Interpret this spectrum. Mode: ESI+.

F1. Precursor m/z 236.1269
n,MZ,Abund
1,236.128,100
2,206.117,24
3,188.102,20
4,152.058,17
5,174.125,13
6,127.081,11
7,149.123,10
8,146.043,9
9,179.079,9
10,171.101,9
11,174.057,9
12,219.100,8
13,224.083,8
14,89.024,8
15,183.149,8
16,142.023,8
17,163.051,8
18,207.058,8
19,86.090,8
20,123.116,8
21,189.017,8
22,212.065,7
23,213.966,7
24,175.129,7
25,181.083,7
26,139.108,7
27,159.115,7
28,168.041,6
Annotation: Mass differences fit NH3 to 219.100. Ion formula probably C13H18NO3+. A better scan would help confirm this. Elutes at 139 s.

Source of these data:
Listed for the study as a whole: Homo sapiens, environmental samples
Acquired on: maXis
Preparation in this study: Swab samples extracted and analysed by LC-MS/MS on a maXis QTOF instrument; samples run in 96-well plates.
Material: house floor surface
Data set: Amazon skin and environmental samples
MassIVE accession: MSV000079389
